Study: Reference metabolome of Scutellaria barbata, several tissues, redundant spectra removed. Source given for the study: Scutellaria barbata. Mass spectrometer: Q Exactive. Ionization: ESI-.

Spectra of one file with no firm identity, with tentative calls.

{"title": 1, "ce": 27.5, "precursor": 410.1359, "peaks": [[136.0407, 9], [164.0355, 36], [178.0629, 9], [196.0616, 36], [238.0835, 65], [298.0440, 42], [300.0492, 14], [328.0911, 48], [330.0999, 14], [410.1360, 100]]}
Ion formula probably C21H20N3O6-. Estimated probability 0.65.
Fragment ions: 136.0407 C7H6NO2- | 164.0355 C8H6NO3- | 178.0629 C8H8N3O2- | 196.0616 C9H10NO4- | 238.0835 C10H12N3O4- | 330.0999 C17H16NO6- (loss of C4H4N2) | 410.1360 precursor

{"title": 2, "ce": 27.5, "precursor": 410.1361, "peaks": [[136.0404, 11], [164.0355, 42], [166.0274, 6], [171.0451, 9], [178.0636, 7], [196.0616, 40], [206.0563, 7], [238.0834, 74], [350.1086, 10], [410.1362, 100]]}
Ion formula probably C21H20N3O6-. Estimated probability 0.68.
Fragment ions: 136.0404 C7H6NO2- | 164.0355 C8H6NO3- | 171.0451 C11H7O2- | 196.0616 C9H10NO4- | 238.0834 C10H12N3O4- | 410.1362 precursor

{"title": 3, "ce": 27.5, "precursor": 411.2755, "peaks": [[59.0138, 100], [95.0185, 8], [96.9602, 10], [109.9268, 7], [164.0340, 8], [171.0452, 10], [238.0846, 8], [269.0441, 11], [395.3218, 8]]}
Ion formula probably C23H39O6-. Estimated probability 0.86.
Fragment ions: 59.0138 C2H3O2- | 171.0452 C11H7O2-

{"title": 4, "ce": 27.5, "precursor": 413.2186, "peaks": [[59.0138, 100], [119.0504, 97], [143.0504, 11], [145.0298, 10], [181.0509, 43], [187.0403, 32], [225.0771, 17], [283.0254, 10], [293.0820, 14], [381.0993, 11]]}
Ranked ion formulas (unconfirmed): C21H33O8- 0.75. Assuming C21H33O8-: main product ions: 225.0771 C11H13O5-, 187.0403 C11H7O3-, 181.0509 C9H9O4-, 145.0298 C9H5O2-, 143.0504 C10H7O-, 119.0504 C8H7O-, 59.0138 C2H3O2-. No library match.

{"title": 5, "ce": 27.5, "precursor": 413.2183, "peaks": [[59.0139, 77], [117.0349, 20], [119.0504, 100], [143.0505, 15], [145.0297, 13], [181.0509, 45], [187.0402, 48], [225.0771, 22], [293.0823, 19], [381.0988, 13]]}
Ranked ion formulas (unconfirmed): C21H33O8- 0.77. The first would be C21H34O8 as [M-H]-. Assuming C21H33O8-: main product ions: 225.0771 C11H13O5-, 187.0402 C11H7O3-, 181.0509 C9H9O4-, 145.0297 C9H5O2-, 143.0505 C10H7O-, 119.0504 C8H7O-, 117.0349 C8H5O-, 59.0139 C2H3O2-. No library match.

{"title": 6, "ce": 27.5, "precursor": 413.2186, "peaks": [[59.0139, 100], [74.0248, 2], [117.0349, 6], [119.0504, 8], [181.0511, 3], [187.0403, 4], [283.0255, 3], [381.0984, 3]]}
Ranked ion formulas (unconfirmed): C21H33O8- 0.83. Assuming C21H33O8-: fragments: 119.0504 C8H7O-, 117.0349 C8H5O-, 59.0139 C2H3O2-. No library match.

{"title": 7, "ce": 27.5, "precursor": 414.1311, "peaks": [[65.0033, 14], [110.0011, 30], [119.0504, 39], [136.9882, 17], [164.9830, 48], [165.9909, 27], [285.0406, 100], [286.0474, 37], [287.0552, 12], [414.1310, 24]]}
Likely formula C20H21N3O7 ([M-H]-, ion C20H20N3O7-). Estimated probability 0.84.
Fragment ions: 65.0033 C4HO- | 119.0504 C8H7O- | 285.0406 C15H9O6- | 286.0474 C13H8N3O5- | 287.0552 C13H9N3O5-• | 414.1310 precursor

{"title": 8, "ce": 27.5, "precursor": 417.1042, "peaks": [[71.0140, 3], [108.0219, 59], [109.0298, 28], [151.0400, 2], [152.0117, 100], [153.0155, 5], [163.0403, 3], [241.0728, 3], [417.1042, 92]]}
[M-H]- of C17H22O12; a weak lead is O=C(O)c1cc(OC2OCC(O)C(O)C2OC2OCC(O)(CO)C2O)ccc1O or something close to it. Estimated probability 0.52.
Fragment ions: 108.0219 C6H4O2-• | 109.0298 C6H5O2- | 152.0117 C7H4O4-• | 417.1042 precursor
Possible structures for C17H22O12 [M-H]- (probability): 30% O=C(O)c1cc(OC2OCC(O)C(O)C2OC2OCC(O)(CO)C2O)ccc1O | 70% none of these

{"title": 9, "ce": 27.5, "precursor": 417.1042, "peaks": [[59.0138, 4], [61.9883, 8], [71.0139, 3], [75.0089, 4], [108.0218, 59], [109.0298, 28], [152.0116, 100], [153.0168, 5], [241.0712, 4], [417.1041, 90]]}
[M-H]- of C17H22O12; a weak lead is O=C(O)c1cc(OC2OCC(O)C(O)C2OC2OCC(O)(CO)C2O)ccc1O or something close to it. Estimated probability 0.52.
Fragment ions: 59.0138 C2H3O2- | 108.0218 C6H4O2-• | 109.0298 C6H5O2- | 152.0116 C7H4O4-• | 417.1041 precursor
Possible structures for C17H22O12 [M-H]- (probability): 30% O=C(O)c1cc(OC2OCC(O)C(O)C2OC2OCC(O)(CO)C2O)ccc1O | 70% none of these

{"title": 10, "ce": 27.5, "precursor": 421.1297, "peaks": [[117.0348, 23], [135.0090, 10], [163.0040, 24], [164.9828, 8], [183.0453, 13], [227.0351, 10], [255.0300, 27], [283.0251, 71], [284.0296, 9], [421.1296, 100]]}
Ranked ion formulas (unconfirmed): C24H21O7- 0.85. Assuming C24H21O7-: peaks explained: 227.0351 C13H7O4-, 183.0453 C12H7O2-, 117.0348 C8H5O-. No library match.

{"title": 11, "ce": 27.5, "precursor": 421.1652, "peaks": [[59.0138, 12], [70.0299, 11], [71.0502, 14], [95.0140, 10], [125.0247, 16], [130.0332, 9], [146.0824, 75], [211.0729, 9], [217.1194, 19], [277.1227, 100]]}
Likely formula C17H30N2O8S ([M-H]-, ion C17H29N2O8S-). Estimated probability 0.90.
Fragment ions: 59.0138 C2H3O2- | 70.0299 C3H4NO- | 71.0502 C4H7O- | 95.0140 C5H3O2- | 125.0247 C6H5O3- | 130.0332 C5H8NOS- | 146.0824 C6H12NO3- | 211.0729 C9H11N2O4- | 217.1194 C9H17N2O4- | 277.1227 C11H21N2O4S-
Possible structures for C17H30N2O8S [M-H]- (probability): 8% COC(=O)CC(SCCNC(=O)CCNC(=O)C(O)C(C)(C)CO)C(=O)OC | 4% CC(C)(CO)C(O)C(=O)NCCC(=O)NCCSC(=O)CC(O)CCC(=O)O | 88% none of these

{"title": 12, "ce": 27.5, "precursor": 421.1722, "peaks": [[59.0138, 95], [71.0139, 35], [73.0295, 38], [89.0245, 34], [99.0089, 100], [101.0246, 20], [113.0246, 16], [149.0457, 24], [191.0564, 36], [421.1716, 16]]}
Likely formula C18H30O11 ([M-H]-, ion C18H29O11-). Estimated probability 0.89.
Fragment ions: 59.0138 C2H3O2- | 71.0139 C3H3O2- | 73.0295 C3H5O2- | 89.0245 C3H5O3- | 99.0089 C4H3O3- | 101.0246 C4H5O3- | 113.0246 C5H5O3- | 149.0457 C5H9O5- | 191.0564 C7H11O6- | 421.1716 precursor

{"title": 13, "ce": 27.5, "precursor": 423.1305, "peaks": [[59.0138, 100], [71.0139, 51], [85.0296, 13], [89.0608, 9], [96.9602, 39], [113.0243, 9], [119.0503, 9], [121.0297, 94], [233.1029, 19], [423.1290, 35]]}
Likely formula C20H24O10 ([M-H]-, ion C20H23O10-). Estimated probability 0.88.
Fragment ions: 59.0138 C2H3O2- | 71.0139 C3H3O2- | 85.0296 C4H5O2- | 89.0608 C4H9O2- | 113.0243 C5H5O3- | 119.0503 C8H7O- | 121.0297 C7H5O2- | 233.1029 C10H17O6- | 423.1290 precursor

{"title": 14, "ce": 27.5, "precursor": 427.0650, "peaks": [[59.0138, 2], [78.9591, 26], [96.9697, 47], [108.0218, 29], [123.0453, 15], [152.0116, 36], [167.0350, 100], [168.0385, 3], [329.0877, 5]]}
Ranked ion formulas (unconfirmed): C14H20O13P- 0.86. The first would be C14H21O13P as [M-H]-. Assuming C14H20O13P-: fragment formulas: 329.0877 C14H17O9-, 167.0350 C8H7O4-, 123.0453 C7H7O2-, 96.9697 H2O4P-, 78.9591 O3P-. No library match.

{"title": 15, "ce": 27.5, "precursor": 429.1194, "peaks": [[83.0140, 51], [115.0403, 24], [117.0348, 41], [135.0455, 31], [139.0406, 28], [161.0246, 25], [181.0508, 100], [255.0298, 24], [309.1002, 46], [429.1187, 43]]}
Ion formula probably C22H21O9-. Estimated probability 0.84.
Fragment ions: 83.0140 C4H3O2- | 115.0403 C5H7O3- | 117.0348 C8H5O- | 135.0455 C8H7O2- | 139.0406 C7H7O3- | 161.0246 C9H5O3- | 181.0508 C9H9O4- | 429.1187 precursor

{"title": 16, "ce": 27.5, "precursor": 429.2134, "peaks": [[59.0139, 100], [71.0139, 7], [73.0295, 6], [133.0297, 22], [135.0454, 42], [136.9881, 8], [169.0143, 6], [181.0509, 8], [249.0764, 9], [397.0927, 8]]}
Ion formula probably C21H33O9-. Estimated probability 0.84.
Fragment ions: 59.0139 C2H3O2- | 71.0139 C3H3O2- | 73.0295 C3H5O2- | 133.0297 C8H5O2- | 135.0454 C8H7O2- | 169.0143 C7H5O5- | 181.0509 C9H9O4-

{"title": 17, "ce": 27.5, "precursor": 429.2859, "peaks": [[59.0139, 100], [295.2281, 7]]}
Likely formula C23H42O7 ([M-H]-, ion C23H41O7-). Estimated probability 0.73.
Fragment ions: 59.0139 C2H3O2- | 295.2281 C18H31O3-

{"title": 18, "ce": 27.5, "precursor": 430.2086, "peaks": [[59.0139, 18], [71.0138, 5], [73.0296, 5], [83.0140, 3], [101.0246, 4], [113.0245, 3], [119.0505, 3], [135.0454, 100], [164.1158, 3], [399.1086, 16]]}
Ranked ion formulas (unconfirmed): C20H32NO9- 0.72. Assuming C20H32NO9-: fragment formulas: 135.0454 C8H7O2-, 73.0296 C3H5O2-, 71.0138 C3H3O2-, 59.0139 C2H3O2-. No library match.

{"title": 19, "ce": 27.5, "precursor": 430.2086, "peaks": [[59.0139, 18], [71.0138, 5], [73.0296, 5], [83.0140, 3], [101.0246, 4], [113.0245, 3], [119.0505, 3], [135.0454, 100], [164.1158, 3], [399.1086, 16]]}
Ranked ion formulas (unconfirmed): C20H32NO9- 0.72. Assuming C20H32NO9-: peaks explained: 135.0454 C8H7O2-, 73.0296 C3H5O2-, 71.0138 C3H3O2-, 59.0139 C2H3O2-. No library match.

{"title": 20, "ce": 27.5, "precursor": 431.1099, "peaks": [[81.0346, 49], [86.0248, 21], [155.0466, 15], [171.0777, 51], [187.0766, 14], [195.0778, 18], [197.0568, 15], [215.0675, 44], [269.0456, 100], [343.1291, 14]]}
Ranked ion formulas (unconfirmed): C20H19N2O9- 0.72. The first would be C20H20N2O9 as [M-H]-. Assuming C20H19N2O9-: assigned ions: 269.0456 C15H9O5-, 215.0675 C8H11N2O5-, 197.0568 C8H9N2O4-, 195.0778 C9H11N2O3-, 187.0766 C12H11O2-, 171.0777 C7H11N2O3-, 155.0466 C6H7N2O3-, 86.0248 C3H4NO2-, 81.0346 C5H5O-. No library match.

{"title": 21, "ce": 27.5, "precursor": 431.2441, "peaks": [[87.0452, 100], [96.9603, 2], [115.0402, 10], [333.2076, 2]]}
Likely formula C25H36O6 ([M-H]-, ion C25H35O6-). Estimated probability 0.86.
Fragment ions: 87.0452 C4H7O2- | 115.0402 C5H7O3-
Possible structures for C25H36O6 [M-H]- (probability): 20% hydrocortisone butyrate, CCCC(=O)OC1(C(=O)CO)CCC2C3CCC4=CC(=O)CCC4(C)C3C(O)CC21C | 3% COC(=O)C1=CC(OC(=O)C(C)C)C2C(C)(C)CCCC2(C)C1CCC1=CCOC1=O (in silico) | 77% none of these

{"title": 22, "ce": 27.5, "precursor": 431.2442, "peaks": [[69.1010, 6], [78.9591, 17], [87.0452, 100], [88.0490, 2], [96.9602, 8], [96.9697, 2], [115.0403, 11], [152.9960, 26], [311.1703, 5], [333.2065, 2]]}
Low-mass fragments fit 115.0403 C5H7O3-, 87.0452 C4H7O2-. No formula scored well. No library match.

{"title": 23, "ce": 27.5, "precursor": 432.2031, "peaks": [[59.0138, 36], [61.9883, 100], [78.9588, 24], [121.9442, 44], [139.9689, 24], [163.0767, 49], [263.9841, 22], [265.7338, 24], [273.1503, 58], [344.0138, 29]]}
Ion formula probably C23H30NO7-. Estimated probability 0.84.
Fragment ions: 59.0138 C2H3O2- | 163.0767 C10H11O2- | 273.1503 C17H21O3-

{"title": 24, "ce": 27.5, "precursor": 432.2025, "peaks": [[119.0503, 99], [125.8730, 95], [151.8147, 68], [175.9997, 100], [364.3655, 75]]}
Composition C23H30NO7-; not identified further.

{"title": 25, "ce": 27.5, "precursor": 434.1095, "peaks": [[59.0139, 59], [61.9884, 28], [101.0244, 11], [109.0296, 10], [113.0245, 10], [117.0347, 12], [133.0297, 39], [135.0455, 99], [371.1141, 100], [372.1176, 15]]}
Ion formula probably C20H20NO10-. Estimated probability 0.58.
Fragment ions: 59.0139 C2H3O2- | 101.0244 C4H5O3- | 109.0296 C6H5O2- | 113.0245 C5H5O3- | 117.0347 C8H5O- | 133.0297 C8H5O2- | 135.0455 C8H7O2-

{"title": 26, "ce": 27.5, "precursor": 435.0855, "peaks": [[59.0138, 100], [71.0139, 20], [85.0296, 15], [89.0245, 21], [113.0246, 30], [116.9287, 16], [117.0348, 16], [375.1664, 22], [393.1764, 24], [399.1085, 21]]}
Ion formula probably C21H20ClO8-. Estimated probability 0.86.
Fragment ions: 59.0138 C2H3O2- | 71.0139 C3H3O2- | 85.0296 C4H5O2- | 89.0245 C3H5O3- | 113.0246 C5H5O3- | 117.0348 C8H5O- | 399.1085 C21H19O8- (loss of HCl)

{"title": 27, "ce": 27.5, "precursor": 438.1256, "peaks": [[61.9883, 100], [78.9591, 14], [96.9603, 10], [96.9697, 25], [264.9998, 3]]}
Ranked ion formulas (unconfirmed): C20H25ClN3O4S- 0.10. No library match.

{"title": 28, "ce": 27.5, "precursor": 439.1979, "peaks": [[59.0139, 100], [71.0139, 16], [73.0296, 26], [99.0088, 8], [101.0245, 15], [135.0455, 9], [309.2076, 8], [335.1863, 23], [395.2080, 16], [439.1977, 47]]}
Likely formula C22H32O9 ([M-H]-, ion C22H31O9-). Estimated probability 0.79.
Fragment ions: 59.0139 C2H3O2- | 71.0139 C3H3O2- | 73.0296 C3H5O2- | 99.0088 C4H3O3- | 101.0245 C4H5O3- | 135.0455 C8H7O2- | 309.2076 C18H29O4- | 335.1863 C19H27O5- | 395.2080 C21H31O7- (loss of CO2) | 439.1977 precursor
Possible structures for C21H30O7 [M+HCOO]- (probability): 14% Pteroside Z, Cc1cc2c(c(C)c1CCOC1OC(CO)C(O)C(O)C1O)C(=O)C(C)(C)C2 | 86% none of these

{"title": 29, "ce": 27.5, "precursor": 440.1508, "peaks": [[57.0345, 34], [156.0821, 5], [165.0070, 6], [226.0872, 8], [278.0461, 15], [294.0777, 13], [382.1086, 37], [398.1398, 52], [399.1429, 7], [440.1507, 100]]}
Ion formula probably C27H22NO5-. Estimated probability 0.90.
Fragment ions: 57.0345 C3H5O- | 156.0821 C11H10N- | 226.0872 C14H12NO2- | 294.0777 C17H12NO4- | 382.1086 C24H16NO4- (loss of C3H6O) | 398.1398 C25H20NO4- (loss of C2H2O) | 440.1507 precursor

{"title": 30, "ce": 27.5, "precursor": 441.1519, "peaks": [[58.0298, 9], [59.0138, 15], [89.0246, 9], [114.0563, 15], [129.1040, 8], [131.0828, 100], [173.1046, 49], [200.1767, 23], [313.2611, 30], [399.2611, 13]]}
Low-mass fragments fit 173.1046 C6H13N4O2-, 131.0828 C5H11N2O2-, 129.1040 C6H13N2O-, 114.0563 C5H8NO2-, 89.0246 C3H5O3-, 59.0138 C2H3O2-, 58.0298 C2H4NO-. No formula scored well. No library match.

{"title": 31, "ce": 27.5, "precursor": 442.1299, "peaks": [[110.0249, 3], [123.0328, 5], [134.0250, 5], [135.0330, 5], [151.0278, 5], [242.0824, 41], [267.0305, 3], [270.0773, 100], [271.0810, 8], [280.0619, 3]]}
Ion formula probably C26H20NO6-. Estimated probability 0.61.
Fragment ions: 134.0250 C7H4NO2- | 242.0824 C14H12NO3- | 270.0773 C15H12NO4-

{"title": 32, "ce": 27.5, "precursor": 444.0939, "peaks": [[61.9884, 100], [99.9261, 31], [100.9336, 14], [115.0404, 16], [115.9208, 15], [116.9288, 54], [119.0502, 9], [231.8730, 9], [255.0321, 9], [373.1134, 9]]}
Low-mass fragments fit 115.0404 C5H7O3-. No formula scored well. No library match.

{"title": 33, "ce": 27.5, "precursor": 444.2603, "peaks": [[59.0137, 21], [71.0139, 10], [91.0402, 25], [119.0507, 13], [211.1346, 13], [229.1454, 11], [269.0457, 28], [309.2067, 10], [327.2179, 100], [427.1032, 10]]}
Ranked ion formulas (unconfirmed): C22H38NO8- 0.74. Assuming C22H38NO8-: fragment formulas: 327.2179 C18H31O5-, 309.2067 C18H29O4-, 229.1454 C12H21O4-, 211.1346 C12H19O3-, 119.0507 C8H7O-, 91.0402 C3H7O3-, 71.0139 C3H3O2-, 59.0137 C2H3O2-. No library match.

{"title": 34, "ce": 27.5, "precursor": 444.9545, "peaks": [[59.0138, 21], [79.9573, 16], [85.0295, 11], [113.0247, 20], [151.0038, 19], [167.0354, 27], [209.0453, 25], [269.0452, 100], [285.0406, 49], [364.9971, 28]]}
Likely formula C15H10O12S2 ([M-H]-, ion C15H9O12S2-).
